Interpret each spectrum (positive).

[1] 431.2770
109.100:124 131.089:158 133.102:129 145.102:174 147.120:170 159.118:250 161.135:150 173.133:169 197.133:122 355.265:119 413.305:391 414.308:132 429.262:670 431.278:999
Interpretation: Best ion formula, uncertain: C24H40NaO5+. Confidence 0.88. Eluted at 5.7 min.
Annotated peaks: 133.102 C10H13+; 145.102 C11H13+; 159.118 C12H15+; 173.133 C13H17+; 197.133 C15H17+; 355.265 C24H35O2+ (H5NaO3 lost); 431.278 precursor

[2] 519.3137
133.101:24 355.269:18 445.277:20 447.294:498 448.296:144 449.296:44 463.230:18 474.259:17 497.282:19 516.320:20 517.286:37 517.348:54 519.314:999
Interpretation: C24H48NaO10+; most likely C24H48O10 as [M+Na]+. No structure assigned. This scan alone may not settle the call. Confidence 0.79. Eluted at 5.7 min.
Annotated peaks: 133.101 C10H13+; 519.314 precursor
Candidates for C24H48O10 [M+Na]+, with the chance of each: CC(O)COC(C)COC(C)COC(C)COC(C)COC(C)COC(C)COCCC(=O)O, p=16%; CC(O)COC(C)COC(C)COC(C)COC(C)COC(C)COC(C)COC(C)C(=O)O (in silico), p=3%; other, p=81%

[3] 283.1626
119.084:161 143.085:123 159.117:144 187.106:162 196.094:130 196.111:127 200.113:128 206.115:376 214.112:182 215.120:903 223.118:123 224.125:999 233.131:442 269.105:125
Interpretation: No confident formula. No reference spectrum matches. Eluted at 5.7 min.

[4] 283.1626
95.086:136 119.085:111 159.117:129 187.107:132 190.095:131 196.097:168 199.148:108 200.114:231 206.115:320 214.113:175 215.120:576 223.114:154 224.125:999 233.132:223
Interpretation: By mass alone: 95.086 C7H11+. No confident formula. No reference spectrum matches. Eluted at 5.7 min.

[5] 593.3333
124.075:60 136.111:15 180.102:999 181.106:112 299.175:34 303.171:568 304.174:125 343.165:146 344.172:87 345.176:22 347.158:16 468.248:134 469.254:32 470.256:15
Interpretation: [M+H]+ of C33H44N4O6; best candidate, uncertain: Urobilinogen, CCC1=C(C)C(Cc2[nH]c(Cc3[nH]c(CC4NC(=O)C(C)=C4CC)c(C)c3CCC(=O)O)c(CCC(=O)O)c2C)NC1=O. Class: Tetrapyrroles and derivatives. Confidence 0.69. Eluted at 5.9 min.
Annotated peaks: 124.075 C7H10NO+; 180.102 C10H14NO2+; 303.171 C17H23N2O3+; 343.165 C19H23N2O4+; 468.248 C26H34N3O5+
Candidates for C33H44N4O6 [M+H]+, with the chance of each: Urobilinogen, CCC1=C(C)C(Cc2[nH]c(Cc3[nH]c(CC4NC(=O)C(C)=C4CC)c(C)c3CCC(=O)O)c(CCC(=O)O)c2C)NC1=O, p=69%; CCC1=C(C)C(Cc2[nH]c(Cc3[nH]c(CC4NC(=O)C(CC)=C4C)c(C)c3CCC(=O)O)c(CCC(=O)O)c2C)NC1=O, p=6%; other, p=25%

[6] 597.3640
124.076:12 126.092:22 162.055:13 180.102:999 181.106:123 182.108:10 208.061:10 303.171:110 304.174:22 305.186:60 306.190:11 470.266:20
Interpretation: [M+H]+ of C33H48N4O6, probably Stercobilinogen, CCC1C(=O)NC(Cc2[nH]c(Cc3[nH]c(CC4NC(=O)C(C)C4CC)c(C)c3CCC(=O)O)c(CCC(=O)O)c2C)C1C. Confidence 0.71. Eluted at 6.0 min.
Annotated peaks: 180.102 C10H14NO2+; 303.171 C17H23N2O3+; 305.186 C17H25N2O3+
Candidates for C33H48N4O6 [M+H]+, with the chance of each: Stercobilinogen, CCC1C(=O)NC(Cc2[nH]c(Cc3[nH]c(CC4NC(=O)C(C)C4CC)c(C)c3CCC(=O)O)c(CCC(=O)O)c2C)C1C, p=71%; other, p=29%

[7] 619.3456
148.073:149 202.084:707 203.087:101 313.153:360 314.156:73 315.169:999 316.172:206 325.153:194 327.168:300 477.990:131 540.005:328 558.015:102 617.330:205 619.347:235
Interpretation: [M+Na]+ of C33H48N4O6, probably Stercobilinogen, CCC1C(=O)NC(Cc2[nH]c(Cc3[nH]c(CC4NC(=O)C(C)C4CC)c(C)c3CCC(=O)O)c(CCC(=O)O)c2C)C1C. Confidence 0.70. Eluted at 6.1 min.
Annotated peaks: 148.073 C7H11NNaO+; 202.084 C10H13NNaO2+; 619.347 precursor
Candidates for C33H48N4O6 [M+Na]+, with the chance of each: Stercobilinogen, CCC1C(=O)NC(Cc2[nH]c(Cc3[nH]c(CC4NC(=O)C(C)C4CC)c(C)c3CCC(=O)O)c(CCC(=O)O)c2C)C1C, p=70%; other, p=30%

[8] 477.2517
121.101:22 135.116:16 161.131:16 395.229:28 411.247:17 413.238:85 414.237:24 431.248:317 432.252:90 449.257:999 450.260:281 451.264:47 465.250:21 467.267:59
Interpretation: Mass differences fit CO to 449.257, CH2O2 to 431.248. Candidate ion formulas, none certain: C23H41O8S+ (68% of fragment height). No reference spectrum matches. Eluted at 6.1 min.

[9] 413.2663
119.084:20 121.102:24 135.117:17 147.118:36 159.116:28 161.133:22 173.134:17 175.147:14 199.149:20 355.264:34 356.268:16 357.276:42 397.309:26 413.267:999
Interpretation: C24H38NaO4+; most likely C24H38O4 as [M+Na]+. No structure assigned. Confidence 0.92. Eluted at 6.3 min.
Annotated peaks: 121.102 C9H13+; 135.117 C10H15+; 147.118 C11H15+; 159.116 C12H15+; 161.133 C12H17+; 173.134 C13H17+; 199.149 C15H19+; 413.267 precursor
Candidates for C24H38O4 [M+Na]+, with the chance of each: 3alpha,12beta-Dihydroxy-5beta-chol-9(11)-en-24-oic Acid, CC(CCC(=O)O)C1CCC2C3CCC4CC(O)CCC4(C)C3=CC(O)C12C, p=15%; 7alpha-hydroxy-3-oxo-5beta-cholan-24-oate, CC(CCC(=O)O)C1CCC2C3C(O)CC4CC(=O)CCC4(C)C3CCC12C, p=9%; 3beta,6beta-Dihydroxychol-4-en-24-oic Acid, CC(CCC(=O)O)C1CCC2C3CC(O)C4=CC(O)CCC4(C)C3CCC12C, p=4%; other, p=72%

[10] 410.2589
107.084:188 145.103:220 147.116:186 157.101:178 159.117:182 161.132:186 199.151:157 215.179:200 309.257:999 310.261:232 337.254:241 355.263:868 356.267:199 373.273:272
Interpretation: By mass alone: 161.132 C12H17+, 159.117 C12H15+. No confident formula. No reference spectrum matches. Eluted at 6.3 min.

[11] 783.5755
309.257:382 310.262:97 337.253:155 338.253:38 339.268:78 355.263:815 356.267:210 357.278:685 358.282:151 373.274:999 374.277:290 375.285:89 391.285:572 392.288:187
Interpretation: Best ion formula, uncertain: C48H79O8+. Confidence 0.59. Eluted at 6.3 min.
Annotated peaks: 309.257 C23H33+; 337.253 C24H33O+; 339.268 C24H35O+; 355.263 C24H35O2+; 357.278 C24H37O2+; 373.274 C24H37O3+; 391.285 C24H39O4+
Candidates for C48H78O8 [M+H]+, with the chance of each: CC(CCC(=O)OC1CCC2(C)C(C1)CC(O)C1C2CC(O)C2(C)C(C(C)CCC(=O)O)CCC12)C1CCC2C3CCC4CC(O)CCC4(C)C3CC(O)C12C, p=29%; CC(CCC(=O)O)C1CCC2C3C(O)CC4CC(OC(=O)CCC(C)C5CCC6C7C(O)CC8CC(O)CCC8(C)C7CC(O)C56C)CCC4(C)C3CCC12C, p=14%; CC(CCC(=O)OC1CCC2(C)C(C1)CC(O)C1C2CC(O)C2(C)C(C(C)CCC(=O)O)CCC12)C1CCC2C3C(O)CC4CC(O)CCC4(C)C3CCC12C, p=4%; other, p=53%

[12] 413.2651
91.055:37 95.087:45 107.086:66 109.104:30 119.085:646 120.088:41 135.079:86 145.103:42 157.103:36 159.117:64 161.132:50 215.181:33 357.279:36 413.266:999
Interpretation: Tentatively 7alpha-hydroxy-3-oxo-5beta-cholan-24-oate, CC(CCC(=O)O)C1CCC2C3C(O)CC4CC(=O)CCC4(C)C3CCC12C or a related isomer (C24H38O4, [M+Na]+). Confidence 0.53. Eluted at 6.5 min.
Annotated peaks: 91.055 C7H7+; 95.087 C7H11+; 107.086 C8H11+; 119.085 C9H11+; 157.103 C12H13+; 159.117 C12H15+; 161.132 C12H17+; 215.181 C16H23+; 413.266 precursor
Candidates for C24H38O4 [M+Na]+, with the chance of each: 7alpha-hydroxy-3-oxo-5beta-cholan-24-oate, CC(CCC(=O)O)C1CCC2C3C(O)CC4CC(=O)CCC4(C)C3CCC12C, p=25%; CC(CCC(=O)O)C1CCC2C3CC(=O)C4CC(O)CCC4(C)C3CCC12C, p=17%; Apocholic acid, CC(CCC(=O)O)C1CCC2=C3CCC4CC(O)CCC4(C)C3CC(O)C21C, p=13%; 3beta-Hydroxy-11-oxo-5beta-cholan-24-oic Acid, CC(CCC(=O)O)C1CCC2C3CCC4CC(O)CCC4(C)C3C(=O)CC12C, p=7%; other, p=38%

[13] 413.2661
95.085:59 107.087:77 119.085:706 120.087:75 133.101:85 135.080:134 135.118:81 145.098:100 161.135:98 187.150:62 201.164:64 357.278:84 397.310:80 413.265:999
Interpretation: C24H38NaO4+; most likely C24H38O4 as [M+Na]+. No structure assigned. Confidence 0.73. Eluted at 6.5 min.
Annotated peaks: 95.085 C7H11+; 133.101 C10H13+; 135.080 C9H11O+; 135.118 C10H15+; 187.150 C14H19+; 201.164 C15H21+; 413.265 precursor
Candidates for C24H38O4 [M+Na]+, with the chance of each: CC(CCC(=O)O)C1CCC2C3CC(=O)C4CC(O)CCC4(C)C3CCC12C, p=25%; 7alpha-hydroxy-3-oxo-5beta-cholan-24-oate, CC(CCC(=O)O)C1CCC2C3C(O)CC4CC(=O)CCC4(C)C3CCC12C, p=14%; 12alpha-hydroxy-3-oxo-5beta-cholan-24-oate, CC(CCC(=O)O)C1CCC2C3CCC4CC(=O)CCC4(C)C3CC(O)C12C, p=14%; other, p=47%

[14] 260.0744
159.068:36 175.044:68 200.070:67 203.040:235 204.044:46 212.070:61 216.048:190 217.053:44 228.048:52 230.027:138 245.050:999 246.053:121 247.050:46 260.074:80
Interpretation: C14H14NO2S+; most likely C14H13NO2S as [M+H]+. No structure assigned. Confidence 0.88. Eluted at 6.5 min.
Annotated peaks: 200.070 C12H10NO2+ (C2H4S lost); 212.070 C13H10NO2+ (CH4S lost); 216.048 C12H10NOS+ (C2H4O lost); 228.048 C13H10NOS+ (CH4O lost); 230.027 C12H8NO2S+ (C2H6 lost); 260.074 precursor

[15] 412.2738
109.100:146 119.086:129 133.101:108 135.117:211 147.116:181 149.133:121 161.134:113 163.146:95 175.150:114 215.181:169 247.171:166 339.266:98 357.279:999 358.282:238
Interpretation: By mass alone: 161.134 C12H17+, 149.133 C11H17+, 135.117 C10H15+, 119.086 C9H11+. No confident formula. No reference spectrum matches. Eluted at 6.6 min.

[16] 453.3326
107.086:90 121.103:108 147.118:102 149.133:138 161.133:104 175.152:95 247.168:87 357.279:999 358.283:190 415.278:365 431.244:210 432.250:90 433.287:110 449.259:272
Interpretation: Best ion formula, uncertain: C25H45N2O5+. Confidence 0.68. Eluted at 6.7 min.
Annotated peaks: 107.086 C8H11+; 121.103 C9H13+; 147.118 C11H15+; 149.133 C11H17+; 161.133 C12H17+; 247.168 C16H23O2+; 357.279 C24H37O2+ (CH8N2O3 lost)
Candidates for C25H41NO5 [M+NH4]+, with the chance of each: CC(CCC(=O)O)C1CCC2C3CCC4CC(OC(N)=O)CCC4(C)C3CC(O)C12C (in silico), p=15%; other, p=85%

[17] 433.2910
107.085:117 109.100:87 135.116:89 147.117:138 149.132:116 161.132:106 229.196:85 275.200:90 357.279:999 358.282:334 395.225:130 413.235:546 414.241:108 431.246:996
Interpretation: Best ion formula, uncertain: C24H42NaO5+. This ion alone may not settle the call. Confidence 0.78. Eluted at 6.7 min.
Annotated peaks: 107.085 C8H11+; 135.116 C10H15+; 147.117 C11H15+; 149.132 C11H17+; 229.196 C17H25+

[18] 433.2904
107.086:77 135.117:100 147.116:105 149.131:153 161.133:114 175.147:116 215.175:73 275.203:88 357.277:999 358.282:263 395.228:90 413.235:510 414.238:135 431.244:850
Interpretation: Best ion formula, uncertain: C24H42NaO5+. This ion alone may not settle the call. Eluted at 6.8 min.

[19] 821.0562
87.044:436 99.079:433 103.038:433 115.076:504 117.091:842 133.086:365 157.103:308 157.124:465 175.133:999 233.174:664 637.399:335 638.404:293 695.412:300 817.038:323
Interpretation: By mass alone: 103.038 C4H7O3+, 87.044 C4H7O2+. No confident formula. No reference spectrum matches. Eluted at 9.3 min.

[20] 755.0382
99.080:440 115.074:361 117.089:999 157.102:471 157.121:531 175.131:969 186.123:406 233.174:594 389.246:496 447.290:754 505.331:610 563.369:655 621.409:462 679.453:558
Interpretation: By mass alone: 157.102 C12H13+. No confident formula. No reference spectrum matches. Eluted at 9.8 min.

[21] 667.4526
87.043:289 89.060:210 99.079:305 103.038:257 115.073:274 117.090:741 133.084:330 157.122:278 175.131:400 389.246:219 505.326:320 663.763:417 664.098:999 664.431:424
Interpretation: By mass alone: 103.038 C4H7O3+, 89.060 C4H9O2+, 87.043 C4H7O2+. Commonly read as 89.060 (polyethylene glycol unit), though other structures fit. No confident formula. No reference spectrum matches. Eluted at 9.8 min.

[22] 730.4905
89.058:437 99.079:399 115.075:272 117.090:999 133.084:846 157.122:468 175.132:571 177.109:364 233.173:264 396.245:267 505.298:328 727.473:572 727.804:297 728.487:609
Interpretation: No confident formula. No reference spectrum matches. Eluted at 9.9 min.

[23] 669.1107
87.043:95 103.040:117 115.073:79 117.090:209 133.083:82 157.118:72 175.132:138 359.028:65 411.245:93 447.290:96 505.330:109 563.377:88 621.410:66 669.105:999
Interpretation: By mass alone: 103.040 C4H7O3+, 87.043 C4H7O2+. No confident formula. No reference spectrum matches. Eluted at 9.9 min.

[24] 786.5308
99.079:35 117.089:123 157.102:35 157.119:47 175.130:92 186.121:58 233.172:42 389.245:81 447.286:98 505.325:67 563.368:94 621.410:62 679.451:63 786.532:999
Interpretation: By mass alone: 157.102 C12H13+. No confident formula. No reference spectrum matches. Eluted at 10.0 min.

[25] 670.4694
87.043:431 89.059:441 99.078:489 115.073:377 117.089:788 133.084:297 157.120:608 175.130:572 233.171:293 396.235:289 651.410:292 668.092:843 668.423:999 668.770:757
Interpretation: By mass alone: 89.059 C4H9O2+, 87.043 C4H7O2+. Commonly read as 89.059 (polyethylene glycol unit), though other structures fit. No confident formula. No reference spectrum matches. Eluted at 10.0 min.

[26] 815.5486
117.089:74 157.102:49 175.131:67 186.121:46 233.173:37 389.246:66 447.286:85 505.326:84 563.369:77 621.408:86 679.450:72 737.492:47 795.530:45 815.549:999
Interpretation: By mass alone: 157.102 C12H13+. No confident formula. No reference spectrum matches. Eluted at 10.2 min.

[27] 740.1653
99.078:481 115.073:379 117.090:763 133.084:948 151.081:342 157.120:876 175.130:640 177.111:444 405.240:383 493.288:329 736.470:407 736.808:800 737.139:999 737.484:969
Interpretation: No confident formula. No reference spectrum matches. Eluted at 10.3 min.

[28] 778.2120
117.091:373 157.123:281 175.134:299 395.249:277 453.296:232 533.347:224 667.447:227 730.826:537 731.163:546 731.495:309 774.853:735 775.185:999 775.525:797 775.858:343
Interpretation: No confident formula. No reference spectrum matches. Eluted at 11.8 min.

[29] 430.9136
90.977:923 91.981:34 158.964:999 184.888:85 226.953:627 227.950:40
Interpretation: Likely inorganic or metal-containing ion. Confidence 0.80. Eluted at 12.2 min.

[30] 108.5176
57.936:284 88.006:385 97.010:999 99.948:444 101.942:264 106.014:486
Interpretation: Likely inorganic or metal-containing ion. This scan alone may not settle the call. Confidence 0.78. Eluted at 12.3 min.

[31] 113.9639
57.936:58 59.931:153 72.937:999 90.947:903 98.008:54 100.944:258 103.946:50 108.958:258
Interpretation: Likely inorganic or metal-containing ion. Confidence 0.80. Eluted at 12.4 min.

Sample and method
Source: Rattus norvegicus
Acquired on: impact
Preparation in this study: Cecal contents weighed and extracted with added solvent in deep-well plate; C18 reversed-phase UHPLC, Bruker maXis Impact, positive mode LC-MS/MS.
This injection: material: cecal content; method: C18 reversed-phase UHPLC, positive mode, Bruker maXis Impact
Accession: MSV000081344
